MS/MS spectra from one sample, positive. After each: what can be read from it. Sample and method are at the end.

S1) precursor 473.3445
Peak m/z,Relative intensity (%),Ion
49.999,12,
107.085,7,C8H11+
335.874,4,
473.344,100,C24H50NaO7+ precursor
-> Ion formula probably C24H50NaO7+. A better scan would help confirm this. Confidence 0.72. Retention 460 s.
Candidates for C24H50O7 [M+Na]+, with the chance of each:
- Hexaethylene glycol monododecyl ether, CCCCCCCCCCCCOCCOCCOCCOCCOCCOCCO 0.22
- CC(C)CC(C)CC(CC(C)C)OCCOCCOCCOCCOCCOCCO 0.05
- other 0.73

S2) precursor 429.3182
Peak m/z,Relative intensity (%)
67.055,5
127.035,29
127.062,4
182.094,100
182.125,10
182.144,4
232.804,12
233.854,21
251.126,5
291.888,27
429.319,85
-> Ion formula probably C22H46NaO6+. A better scan would help confirm this. Retention 475 s.

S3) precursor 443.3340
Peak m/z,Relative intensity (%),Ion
108.023,4,
108.044,2,
261.131,46,C10H22NaO6+
261.192,3,
443.336,100,C23H48NaO6+ precursor
-> Ion formula probably C23H48NaO6+. A better scan would help confirm this. Confidence 0.86. Retention 441 s.
Candidates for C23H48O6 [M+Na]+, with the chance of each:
- 2-[2-[2-[2-(2-tridecoxyethoxy)ethoxy]ethoxy]ethoxy]ethanol, CCCCCCCCCCCCCOCCOCCOCCOCCOCCO 0.22
- CC(C)CCCCCCCCCCOCCOCCOCCOCCOCCO 0.05
- CCCCCCCCCC(CCC)OCCOCCOCCOCCOCCO 0.03
- other 0.70

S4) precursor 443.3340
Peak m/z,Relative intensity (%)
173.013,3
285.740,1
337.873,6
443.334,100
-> Ion formula probably C23H48NaO6+. A better scan would help confirm this. Retention 455 s.

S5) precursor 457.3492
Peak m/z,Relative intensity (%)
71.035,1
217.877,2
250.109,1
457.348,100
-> Ion formula probably C24H50NaO6+. A better scan would help confirm this. Retention 468 s.

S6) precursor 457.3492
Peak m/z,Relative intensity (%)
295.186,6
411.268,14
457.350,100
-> Ion formula probably C24H50NaO6+. A better scan would help confirm this. Retention 449 s.

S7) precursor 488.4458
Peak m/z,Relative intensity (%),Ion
43.054,15,C3H7+
85.101,13,C6H13+
93.069,6,C7H9+
95.086,14,C7H11+
95.132,1,
121.063,41,C8H9O+
122.071,32,C8H10O+•
138.091,100,C8H12NO+
138.146,4,
138.171,2,
485.578,5,
488.447,61,C32H58NO2+ precursor
-> Tentatively N-Tetracosanoyltyramine, CCCCCCCCCCCCCCCCCCCCCCCC(=O)NCCc1ccc(O)cc1 or a related isomer (C32H57NO2, [M+H]+). Likely class: Phenols. Confidence 0.58. Retention 442 s.
Candidates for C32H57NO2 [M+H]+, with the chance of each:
- N-Tetracosanoyltyramine, CCCCCCCCCCCCCCCCCCCCCCCC(=O)NCCc1ccc(O)cc1 0.58
- other 0.42

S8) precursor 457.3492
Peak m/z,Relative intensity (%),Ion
77.039,29,C6H5+
77.079,1,
298.998,4,
306.889,5,
454.952,4,
457.349,100,C24H50NaO6+ precursor
-> Ion formula probably C24H50NaO6+. A better scan would help confirm this. Confidence 0.79. Retention 487 s.
Candidates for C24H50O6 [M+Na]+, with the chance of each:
- CCCCCCCCCCCCCCOCCOCCOCCOCCOCCO 0.16
- other 0.84

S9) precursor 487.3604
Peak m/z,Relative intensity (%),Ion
230.826,1,
305.155,13,C12H26NaO7+
360.748,1,
474.919,2,
487.360,100,C25H52NaO7+ precursor
-> Tentatively CCCCCCCCCCCCCOCCOCCOCCOCCOCCOCCO or a related isomer (C25H52O7, [M+Na]+). Confidence 0.54. Retention 467 s.
Candidates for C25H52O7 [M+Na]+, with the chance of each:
- CCCCCCCCCCCCCOCCOCCOCCOCCOCCOCCO 0.54
- CC(C)CCCCCCCCCCOCCOCCOCCOCCOCCOCCO 0.05
- other 0.41

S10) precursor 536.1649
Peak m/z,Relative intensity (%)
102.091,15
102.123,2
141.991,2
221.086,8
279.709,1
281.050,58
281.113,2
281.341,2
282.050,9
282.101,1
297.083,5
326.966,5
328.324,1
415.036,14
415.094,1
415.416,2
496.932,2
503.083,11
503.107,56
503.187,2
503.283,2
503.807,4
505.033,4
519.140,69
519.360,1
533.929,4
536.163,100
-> Reads as siloxane background ion. Confidence 0.95. Retention 467 s.

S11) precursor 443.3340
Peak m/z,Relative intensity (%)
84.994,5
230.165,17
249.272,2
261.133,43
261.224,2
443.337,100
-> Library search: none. Tentative formulas, best first: C25H47O6+ (score 0.09, explains 68%). Retention 461 s.

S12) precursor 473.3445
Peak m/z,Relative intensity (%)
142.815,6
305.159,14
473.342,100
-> Ion formula probably C24H50NaO7+. A better scan would help confirm this. Retention 457 s.

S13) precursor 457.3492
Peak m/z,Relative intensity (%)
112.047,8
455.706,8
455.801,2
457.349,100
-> Ion formula probably C24H50NaO6+. A better scan would help confirm this. Retention 472 s.

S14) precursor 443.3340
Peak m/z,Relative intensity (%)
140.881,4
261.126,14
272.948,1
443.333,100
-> Ion formula probably C23H48NaO6+. A better scan would help confirm this. Retention 467 s.

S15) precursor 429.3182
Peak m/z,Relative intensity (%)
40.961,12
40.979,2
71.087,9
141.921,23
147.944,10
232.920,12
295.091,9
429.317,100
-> Ion formula probably C22H46NaO6+. A better scan would help confirm this. Retention 473 s.

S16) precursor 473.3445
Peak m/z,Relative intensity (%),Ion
305.154,21,C12H26NaO7+
305.233,1,C16H33O5+
370.373,3,
473.343,100,C24H50NaO7+ precursor
-> Likely Hexaethylene glycol monododecyl ether, CCCCCCCCCCCCOCCOCCOCCOCCOCCOCCO or a close isomer (C24H50O7, [M+Na]+). Likely class: Organooxygen compounds. Confidence 0.70. Retention 453 s.
Candidates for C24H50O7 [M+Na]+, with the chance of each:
- Hexaethylene glycol monododecyl ether, CCCCCCCCCCCCOCCOCCOCCOCCOCCOCCO 0.70
- other 0.30

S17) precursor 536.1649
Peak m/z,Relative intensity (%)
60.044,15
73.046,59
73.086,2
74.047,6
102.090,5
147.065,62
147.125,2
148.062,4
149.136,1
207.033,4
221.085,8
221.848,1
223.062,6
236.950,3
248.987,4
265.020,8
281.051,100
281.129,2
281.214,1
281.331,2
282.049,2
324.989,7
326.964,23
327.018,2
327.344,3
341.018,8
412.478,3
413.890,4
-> Reads as siloxane background ion. Confidence 0.95. Retention 465 s.

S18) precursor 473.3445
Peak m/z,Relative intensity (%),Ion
305.155,26,C12H26NaO7+
305.226,2,
470.908,4,
471.471,2,
473.346,100,C24H50NaO7+ precursor
-> C24H50NaO7+; most likely C24H50O7 as [M+Na]+. No structure assigned. Confidence 0.71. Retention 476 s.
Candidates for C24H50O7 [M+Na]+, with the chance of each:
- Hexaethylene glycol monododecyl ether, CCCCCCCCCCCCOCCOCCOCCOCCOCCOCCO 0.24
- other 0.76

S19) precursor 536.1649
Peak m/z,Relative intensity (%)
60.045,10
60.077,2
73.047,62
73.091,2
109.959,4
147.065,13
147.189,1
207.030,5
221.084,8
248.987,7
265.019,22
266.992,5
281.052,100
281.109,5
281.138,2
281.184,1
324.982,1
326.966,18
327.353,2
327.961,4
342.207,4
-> Reads as siloxane background ion. Confidence 0.95. Retention 467 s.

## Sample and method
Source: Thapsia garganica
Preparation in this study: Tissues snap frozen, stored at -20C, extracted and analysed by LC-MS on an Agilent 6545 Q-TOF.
Title: Thapsia Chemical Defense
